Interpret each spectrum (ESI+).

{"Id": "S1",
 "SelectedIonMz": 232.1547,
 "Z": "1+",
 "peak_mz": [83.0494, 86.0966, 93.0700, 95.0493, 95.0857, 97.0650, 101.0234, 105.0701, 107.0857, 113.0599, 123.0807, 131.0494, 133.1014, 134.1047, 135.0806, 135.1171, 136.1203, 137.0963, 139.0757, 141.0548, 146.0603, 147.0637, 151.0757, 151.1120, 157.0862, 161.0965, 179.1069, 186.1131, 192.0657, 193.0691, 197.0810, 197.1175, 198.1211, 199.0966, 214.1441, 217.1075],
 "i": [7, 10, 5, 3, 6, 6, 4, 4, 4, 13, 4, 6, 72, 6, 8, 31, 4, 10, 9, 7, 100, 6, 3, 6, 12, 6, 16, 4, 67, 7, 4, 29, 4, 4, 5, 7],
 "annotation": ["C5H7O+", "", "C7H9+", "", "C7H11+", "C6H9O+", "", "", "C8H11+", "C6H9O2+", "", "", "C10H13+", "", "C9H11O+", "C10H15+", "", "C9H13O+", "C8H11O2+", "", "", "", "", "C10H15O+", "C8H13O3+", "C11H13O+", "C11H15O2+", "", "", "", "", "C11H17O3+", "", "", "C11H20NO3+", ""]}
C11H22NO4+; most likely C11H18O4 as [M+NH4]+. No structure assigned. Elutes at 2.3 min.

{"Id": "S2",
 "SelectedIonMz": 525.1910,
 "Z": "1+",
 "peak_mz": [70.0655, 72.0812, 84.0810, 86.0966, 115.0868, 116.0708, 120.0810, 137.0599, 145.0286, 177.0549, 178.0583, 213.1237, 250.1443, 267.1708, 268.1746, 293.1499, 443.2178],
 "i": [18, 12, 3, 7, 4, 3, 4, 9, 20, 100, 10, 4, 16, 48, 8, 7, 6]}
Candidate ion formulas, none certain: C24H33N2O9S+ (96% of fragment height). Fragments with one fitting formula: 137.0599 C8H9O2+, 86.0966 C5H12N+, 72.0812 C4H10N+, 70.0655 C4H8N+. Elutes at 2.3 min.

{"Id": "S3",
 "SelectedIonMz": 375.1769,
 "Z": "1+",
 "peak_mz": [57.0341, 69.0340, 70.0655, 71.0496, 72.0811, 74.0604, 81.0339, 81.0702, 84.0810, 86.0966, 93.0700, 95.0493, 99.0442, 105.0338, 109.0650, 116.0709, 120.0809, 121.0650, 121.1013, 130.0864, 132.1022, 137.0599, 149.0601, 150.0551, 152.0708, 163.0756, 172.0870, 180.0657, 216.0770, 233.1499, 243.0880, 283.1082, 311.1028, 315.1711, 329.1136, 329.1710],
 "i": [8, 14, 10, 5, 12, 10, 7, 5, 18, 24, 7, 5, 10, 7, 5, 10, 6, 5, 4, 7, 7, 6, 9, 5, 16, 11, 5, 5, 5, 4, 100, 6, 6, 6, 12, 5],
 "annotation": ["C3H5O+", "C4H5O+", "C4H8N+", "C4H7O+", "C4H10N+", "C3H8NO+", "C5H5O+", "C6H9+", "C5H10N+", "C5H12N+", "C7H9+", "C6H7O+", "C5H7O2+", "C7H5O+", "C7H9O+", "C5H10NO2+", "C8H10N+", "C8H9O+", "", "C6H12NO2+", "C6H14NO2+", "C8H9O2+", "C9H9O2+", "C8H8NO2+", "C8H10NO2+", "C10H11O2+", "", "C9H10NO3+", "", "C10H21N2O4+", "", "", "", "", "", "C15H25N2O6+"]}
Ion formula probably C16H27N2O8+. This spectrum alone may not be enough to confirm it. Elutes at 2.3 min.

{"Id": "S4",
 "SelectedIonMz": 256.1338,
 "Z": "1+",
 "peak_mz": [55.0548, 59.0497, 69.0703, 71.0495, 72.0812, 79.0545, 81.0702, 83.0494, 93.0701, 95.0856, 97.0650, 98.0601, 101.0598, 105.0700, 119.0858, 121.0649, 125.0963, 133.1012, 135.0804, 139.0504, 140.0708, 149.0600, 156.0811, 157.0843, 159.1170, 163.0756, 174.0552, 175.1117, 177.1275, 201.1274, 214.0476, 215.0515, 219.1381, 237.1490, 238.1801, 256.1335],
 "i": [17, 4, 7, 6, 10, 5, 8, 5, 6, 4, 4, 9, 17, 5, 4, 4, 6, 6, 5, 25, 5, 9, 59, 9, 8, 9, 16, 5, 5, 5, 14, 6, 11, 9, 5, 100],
 "annotation": ["C4H7+", "C3H7O+", "C5H9+", "C4H7O+", "C4H10N+", "C6H7+", "C6H9+", "C5H7O+", "C7H9+", "C7H11+", "C6H9O+", "C5H8NO+", "C5H9O2+", "C8H9+", "C9H11+", "C8H9O+", "C8H13O+", "C10H13+", "C9H11O+", "", "C7H10NO2+", "C9H9O2+", "C11H10N+", "", "C12H15+", "C10H11O2+", "C10H8NO2+", "C12H15O+", "", "C14H17O+", "", "", "", "", "", "precursor"]}
C16H18NO2+; most likely C16H18NO2 as [M]+. No structure assigned. Elutes at 2.3 min.
Ranked candidates for C16H18NO2 [M]+: O=C(O)CCCC[n+]1ccc(-c2ccccc2)cc1 (in silico): 20% | something else: 80%

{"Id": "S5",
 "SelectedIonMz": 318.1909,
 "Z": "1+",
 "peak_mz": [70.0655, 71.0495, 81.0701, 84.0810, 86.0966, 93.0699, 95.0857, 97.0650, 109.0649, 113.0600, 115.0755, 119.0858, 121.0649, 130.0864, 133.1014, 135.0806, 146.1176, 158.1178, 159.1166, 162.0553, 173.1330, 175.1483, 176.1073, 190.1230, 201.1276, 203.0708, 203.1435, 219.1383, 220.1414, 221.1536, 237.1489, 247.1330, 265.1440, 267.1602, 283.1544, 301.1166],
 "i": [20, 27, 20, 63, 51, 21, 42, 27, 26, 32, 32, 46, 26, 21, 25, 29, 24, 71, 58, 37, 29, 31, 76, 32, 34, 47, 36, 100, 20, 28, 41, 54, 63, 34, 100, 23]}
Candidate ion formulas, none certain: C15H28NO6+ (89% of fragment height). Assuming C15H28NO6+: assigned ions: 283.1544 C15H23O5+, 265.1440 C15H21O4+, 247.1330 C15H19O3+, 237.1489 C14H21O3+, 221.1536 C14H21O2+, 219.1383 C14H19O2+, 203.1435 C14H19O+, 201.1276 C14H17O+, 190.1230 C12H16NO+, 175.1483 C13H19+, 173.1330 C13H17+, 162.0553 C9H8NO2+, 159.1166 C12H15+, 158.1178 C8H16NO2+, 146.1176 C7H16NO2+, 135.0806 C9H11O+, 133.1014 C10H13+, 130.0864 C6H12NO2+, 121.0649 C8H9O+, 119.0858 C9H11+, 115.0755 C6H11O2+, 113.0600 C6H9O2+, 109.0649 C7H9O+, 97.0650 C6H9O+, 95.0857 C7H11+, 93.0699 C7H9+, 86.0966 C5H12N+, 84.0810 C5H10N+, 81.0701 C6H9+, 71.0495 C4H7O+, 70.0655 C4H8N+. Losses from the precursor: H2O + NH3 to 283.1544. Elutes at 2.3 min.

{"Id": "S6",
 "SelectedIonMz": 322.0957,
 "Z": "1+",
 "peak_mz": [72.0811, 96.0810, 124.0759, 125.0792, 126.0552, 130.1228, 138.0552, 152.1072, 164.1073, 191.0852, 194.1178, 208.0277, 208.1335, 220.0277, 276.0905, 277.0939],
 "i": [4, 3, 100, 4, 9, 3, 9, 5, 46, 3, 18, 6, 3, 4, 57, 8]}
Candidate ion formulas, none certain: C12H20NO7S+ (87% of fragment height); C15H17ClN3O3+ (87% of fragment height). If right, neutral C12H19NO7S, [M+H]+. Assuming C12H20NO7S+: assigned ions: 276.0905 C11H18NO5S+, 220.0277 C7H10NO5S+, 208.0277 C6H10NO5S+, 194.1178 C11H16NO2+, 164.1073 C10H14NO+, 152.1072 C9H14NO+, 138.0552 C7H8NO2+, 126.0552 C6H8NO2+, 124.0759 C7H10NO+, 72.0811 C4H10N+. Losses from the precursor: CH2O2 to 276.0905. Elutes at 2.3 min.

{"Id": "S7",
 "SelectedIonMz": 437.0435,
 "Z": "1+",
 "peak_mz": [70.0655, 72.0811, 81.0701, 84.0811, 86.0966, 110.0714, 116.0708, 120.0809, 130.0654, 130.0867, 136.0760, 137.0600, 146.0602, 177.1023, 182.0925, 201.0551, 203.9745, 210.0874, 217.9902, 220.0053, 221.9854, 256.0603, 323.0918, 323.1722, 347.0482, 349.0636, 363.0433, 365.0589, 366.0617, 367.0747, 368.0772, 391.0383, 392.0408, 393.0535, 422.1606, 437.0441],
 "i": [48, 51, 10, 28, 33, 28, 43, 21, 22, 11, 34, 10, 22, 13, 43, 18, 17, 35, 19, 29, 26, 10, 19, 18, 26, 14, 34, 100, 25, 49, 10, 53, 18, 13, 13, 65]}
Candidate ion formulas, none certain: C13H17N4O9S2+ (94% of fragment height); C16H14ClN6O5S+ (94% of fragment height). If right, neutral C13H16N4O9S2, [M+H]+. Assuming C13H17N4O9S2+: assigned ions: 393.0535 C12H17N4O7S2+, 391.0383 C12H15N4O7S2+, 365.0589 C11H17N4O6S2+, 363.0433 C11H15N4O6S2+, 349.0636 C11H17N4O5S2+, 347.0482 C11H15N4O5S2+, 210.0874 C9H12N3O3+, 182.0925 C8H12N3O2+, 177.1023 C10H13N2O+, 146.0602 C9H8NO+, 137.0600 C8H9O2+, 136.0760 C8H10NO+, 130.0867 C6H12NO2+, 130.0654 C9H8N+, 120.0809 C8H10N+, 116.0708 C5H10NO2+, 110.0714 C5H8N3+, 86.0966 C5H12N+, 84.0811 C5H10N+, 81.0701 C6H9+, 72.0811 C4H10N+, 70.0655 C4H8N+. Losses from the precursor: CO2 to 393.0535, CH2O2 to 391.0383, C2H2O3 to 363.0433. Elutes at 2.3 min.

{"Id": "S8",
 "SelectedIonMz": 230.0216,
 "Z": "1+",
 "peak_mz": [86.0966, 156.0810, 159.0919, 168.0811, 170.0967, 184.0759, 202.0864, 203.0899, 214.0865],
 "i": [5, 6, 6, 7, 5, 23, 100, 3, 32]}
Not annotated. Elutes at 2.4 min.

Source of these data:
Species: Mus musculus
Mass spectrometer: Q Exactive
Study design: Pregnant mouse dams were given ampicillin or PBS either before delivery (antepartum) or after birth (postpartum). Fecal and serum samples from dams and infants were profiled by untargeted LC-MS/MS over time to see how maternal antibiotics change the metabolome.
Method: C18 positive mode DDA Q Exactive
Material: feces
Title: Maternal Infant Mouse Antibiotics
Accession: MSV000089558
